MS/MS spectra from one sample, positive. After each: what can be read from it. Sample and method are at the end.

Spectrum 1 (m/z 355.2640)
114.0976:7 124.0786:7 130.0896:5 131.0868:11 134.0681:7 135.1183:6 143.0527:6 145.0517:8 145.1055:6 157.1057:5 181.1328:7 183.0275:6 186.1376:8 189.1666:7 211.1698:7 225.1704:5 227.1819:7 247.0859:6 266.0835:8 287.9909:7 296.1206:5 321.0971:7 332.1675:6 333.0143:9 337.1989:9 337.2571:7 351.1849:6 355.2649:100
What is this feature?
Ion formula probably C24H35O2+. It comes off at 5.1 min.

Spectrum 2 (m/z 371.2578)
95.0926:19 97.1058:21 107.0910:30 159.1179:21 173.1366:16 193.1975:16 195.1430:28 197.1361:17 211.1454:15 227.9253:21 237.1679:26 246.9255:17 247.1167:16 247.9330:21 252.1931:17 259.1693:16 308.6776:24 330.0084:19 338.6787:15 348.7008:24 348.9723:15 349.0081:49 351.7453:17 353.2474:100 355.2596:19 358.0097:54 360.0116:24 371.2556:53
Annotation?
Ion formula probably C24H35O3+. Much of the strong signal is not assigned to this ion. It comes off at 4.4 min.

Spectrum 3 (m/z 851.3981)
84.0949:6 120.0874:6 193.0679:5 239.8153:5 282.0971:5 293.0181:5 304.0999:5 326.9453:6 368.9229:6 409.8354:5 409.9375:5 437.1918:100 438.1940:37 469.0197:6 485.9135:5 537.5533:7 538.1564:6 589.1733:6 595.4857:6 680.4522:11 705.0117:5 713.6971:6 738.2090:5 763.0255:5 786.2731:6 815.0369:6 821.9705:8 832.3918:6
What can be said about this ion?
Ion formula probably C48H60NaO12+. A better scan would help confirm this. It comes off at 5.1 min.
Fragment ions: 589.1733 = C32H29O11+

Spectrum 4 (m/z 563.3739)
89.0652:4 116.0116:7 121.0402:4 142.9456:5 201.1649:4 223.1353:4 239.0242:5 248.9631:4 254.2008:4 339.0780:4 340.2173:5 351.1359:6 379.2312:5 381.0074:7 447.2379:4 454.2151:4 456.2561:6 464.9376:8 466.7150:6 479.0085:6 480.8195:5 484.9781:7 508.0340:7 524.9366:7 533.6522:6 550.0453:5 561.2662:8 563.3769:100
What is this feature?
Ion formula probably C27H56NaO10+. Another ion of the same compound would help confirm this. It comes off at 4.6 min.

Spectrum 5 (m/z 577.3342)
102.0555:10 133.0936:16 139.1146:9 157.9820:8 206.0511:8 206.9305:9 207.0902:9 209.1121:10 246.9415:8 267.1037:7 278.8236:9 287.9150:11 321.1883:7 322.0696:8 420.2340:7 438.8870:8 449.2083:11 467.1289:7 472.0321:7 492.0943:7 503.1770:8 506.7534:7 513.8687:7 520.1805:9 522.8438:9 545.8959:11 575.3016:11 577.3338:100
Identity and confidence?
Ion formula probably C30H50NaO9+. Another ion of the same compound would help confirm this. It comes off at 4.5 min.

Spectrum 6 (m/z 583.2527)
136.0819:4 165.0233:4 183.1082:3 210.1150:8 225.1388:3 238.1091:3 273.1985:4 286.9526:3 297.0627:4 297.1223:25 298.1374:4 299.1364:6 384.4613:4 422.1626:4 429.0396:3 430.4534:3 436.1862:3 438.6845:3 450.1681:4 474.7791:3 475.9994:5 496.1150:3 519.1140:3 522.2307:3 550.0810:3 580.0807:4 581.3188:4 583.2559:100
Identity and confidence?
Ion formula probably C33H35N4O6+. A better scan would help confirm this. It comes off at 4.7 min.

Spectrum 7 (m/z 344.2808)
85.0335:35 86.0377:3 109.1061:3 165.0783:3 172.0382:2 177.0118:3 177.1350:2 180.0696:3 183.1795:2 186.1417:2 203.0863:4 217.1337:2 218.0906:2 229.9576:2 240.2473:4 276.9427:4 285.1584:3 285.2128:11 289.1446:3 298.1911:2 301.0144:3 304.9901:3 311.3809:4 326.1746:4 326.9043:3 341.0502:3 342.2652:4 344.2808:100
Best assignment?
Ion formula probably C19H38NO4+. It comes off at 4.9 min.

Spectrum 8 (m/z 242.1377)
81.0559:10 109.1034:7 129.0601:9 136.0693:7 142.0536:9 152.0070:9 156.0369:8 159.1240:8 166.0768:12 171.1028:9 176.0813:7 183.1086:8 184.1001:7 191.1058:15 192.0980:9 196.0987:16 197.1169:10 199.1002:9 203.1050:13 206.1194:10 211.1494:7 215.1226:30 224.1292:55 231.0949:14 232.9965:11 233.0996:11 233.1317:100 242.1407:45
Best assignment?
Ion formula probably C12H20NO4+. A better scan would help confirm this. Much of the strong signal is not assigned to this ion. It comes off at 4.6 min.

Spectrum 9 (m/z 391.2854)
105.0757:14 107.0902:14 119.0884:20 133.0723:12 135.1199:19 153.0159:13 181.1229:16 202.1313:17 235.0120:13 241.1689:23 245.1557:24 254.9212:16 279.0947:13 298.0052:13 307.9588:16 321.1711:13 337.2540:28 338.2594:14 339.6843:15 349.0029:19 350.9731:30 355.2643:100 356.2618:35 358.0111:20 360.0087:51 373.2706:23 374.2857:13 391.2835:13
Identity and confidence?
Ion C24H39O4+, likely [M+H]+ of C24H38O4; structure open. Much of the strong signal is not assigned to this ion. It comes off at 4.9 min.

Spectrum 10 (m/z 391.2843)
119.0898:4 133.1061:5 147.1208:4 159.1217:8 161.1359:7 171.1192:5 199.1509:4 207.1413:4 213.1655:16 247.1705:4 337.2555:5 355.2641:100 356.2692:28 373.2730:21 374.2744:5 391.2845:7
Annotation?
Composition C24H39O4+; not identified further. A better scan would help confirm this. It comes off at 4.5 min.
Fragment ions: 391.2845 = C24H39O4+ (precursor); 373.2730 = C24H37O3+ (loss of H2O); 355.2641 = C24H35O2+ (loss of 2 H2O); 337.2555 = C24H33O+ (loss of 3 H2O); 247.1705 = C16H23O2+; 213.1655 = C16H21+

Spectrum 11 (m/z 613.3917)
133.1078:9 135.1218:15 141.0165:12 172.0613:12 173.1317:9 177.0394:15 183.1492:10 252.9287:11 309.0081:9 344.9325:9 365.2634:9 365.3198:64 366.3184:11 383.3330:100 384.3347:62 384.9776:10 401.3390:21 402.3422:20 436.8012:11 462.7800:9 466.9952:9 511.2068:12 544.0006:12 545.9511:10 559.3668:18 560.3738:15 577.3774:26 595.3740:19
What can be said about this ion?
Ion formula probably C33H57O10+. A better scan would help confirm this. It comes off at 4.8 min.

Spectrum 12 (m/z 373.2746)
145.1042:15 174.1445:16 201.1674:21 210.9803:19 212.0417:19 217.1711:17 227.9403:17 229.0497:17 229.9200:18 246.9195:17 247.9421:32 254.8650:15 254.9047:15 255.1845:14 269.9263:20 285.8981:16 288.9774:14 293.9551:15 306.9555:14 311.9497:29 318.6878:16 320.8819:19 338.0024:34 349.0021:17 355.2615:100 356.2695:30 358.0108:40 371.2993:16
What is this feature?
Ion formula probably C24H37O3+. Much of the strong signal is not assigned to this ion. It comes off at 5.1 min.

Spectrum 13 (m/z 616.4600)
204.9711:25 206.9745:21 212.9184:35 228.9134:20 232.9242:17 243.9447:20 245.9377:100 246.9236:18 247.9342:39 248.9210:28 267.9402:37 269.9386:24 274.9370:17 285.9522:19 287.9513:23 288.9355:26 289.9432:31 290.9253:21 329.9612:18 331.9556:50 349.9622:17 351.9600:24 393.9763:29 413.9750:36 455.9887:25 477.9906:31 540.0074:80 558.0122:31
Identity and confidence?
Ion formula probably C30H66NO11+. A better scan would help confirm this. Much of the strong signal is not assigned to this ion. It comes off at 4.9 min.

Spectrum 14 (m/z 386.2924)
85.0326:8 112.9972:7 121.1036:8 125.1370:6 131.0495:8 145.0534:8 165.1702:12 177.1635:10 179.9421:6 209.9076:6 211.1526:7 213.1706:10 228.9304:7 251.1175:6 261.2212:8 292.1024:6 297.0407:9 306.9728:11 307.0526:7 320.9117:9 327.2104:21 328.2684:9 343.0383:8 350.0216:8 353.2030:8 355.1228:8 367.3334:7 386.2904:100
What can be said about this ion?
Composition C21H40NO5+; not identified further. A better scan would help confirm this. It comes off at 4.8 min.

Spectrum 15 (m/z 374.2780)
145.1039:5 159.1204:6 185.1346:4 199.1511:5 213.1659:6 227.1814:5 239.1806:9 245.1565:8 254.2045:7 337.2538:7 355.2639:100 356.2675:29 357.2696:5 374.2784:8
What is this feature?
Formula candidates: C22H36N3O2+ (score 0.62, explains 54%). The first would be C22H35N3O2 as [M+H]+. Assuming C22H36N3O2+: main product ions: 239.1806 C18H23+, 227.1814 C17H23+. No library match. It comes off at 4.6 min.

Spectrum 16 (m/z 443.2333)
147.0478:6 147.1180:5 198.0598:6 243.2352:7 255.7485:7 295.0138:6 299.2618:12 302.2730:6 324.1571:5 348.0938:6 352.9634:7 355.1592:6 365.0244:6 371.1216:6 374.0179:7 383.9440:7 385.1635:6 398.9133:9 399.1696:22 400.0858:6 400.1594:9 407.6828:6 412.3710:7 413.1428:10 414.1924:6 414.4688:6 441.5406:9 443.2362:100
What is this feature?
Ion formula probably C28H31N2O3+. It comes off at 5.0 min.

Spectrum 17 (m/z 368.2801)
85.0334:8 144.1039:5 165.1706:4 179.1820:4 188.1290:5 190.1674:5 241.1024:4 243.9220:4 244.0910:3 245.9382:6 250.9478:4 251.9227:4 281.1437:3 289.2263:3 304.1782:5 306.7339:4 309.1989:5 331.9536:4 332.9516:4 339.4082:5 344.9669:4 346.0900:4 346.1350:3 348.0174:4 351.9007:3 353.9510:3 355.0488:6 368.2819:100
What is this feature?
Composition C21H38NO4+; not identified further. A better scan would help confirm this. It comes off at 4.9 min.

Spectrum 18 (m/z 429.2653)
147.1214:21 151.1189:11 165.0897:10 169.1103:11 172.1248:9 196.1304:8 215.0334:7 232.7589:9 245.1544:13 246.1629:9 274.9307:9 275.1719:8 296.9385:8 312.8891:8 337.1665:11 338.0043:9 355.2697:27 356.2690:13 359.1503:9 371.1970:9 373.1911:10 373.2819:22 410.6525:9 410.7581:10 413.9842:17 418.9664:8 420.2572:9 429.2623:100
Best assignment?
Ion formula probably C24H38NaO5+. A better scan would help confirm this. Much of the strong signal is not assigned to this ion. It comes off at 4.5 min.

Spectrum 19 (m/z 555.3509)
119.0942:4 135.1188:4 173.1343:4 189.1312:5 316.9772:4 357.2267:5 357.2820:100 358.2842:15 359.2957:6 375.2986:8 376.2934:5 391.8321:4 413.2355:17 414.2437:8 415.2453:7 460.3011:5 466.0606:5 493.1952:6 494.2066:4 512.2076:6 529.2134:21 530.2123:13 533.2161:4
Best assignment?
Ion formula probably C30H51O9+. A better scan would help confirm this. It comes off at 4.5 min.

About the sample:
Organism or sample type: Homo sapiens
MS platform: impact
Sample: method: C18 reverse phase, ESI positive, Maxis Impact HD; clinical group: healthy; extract: ethanol-water (9:1); time: day 24; material: feces
Title: Malawi Legume Study
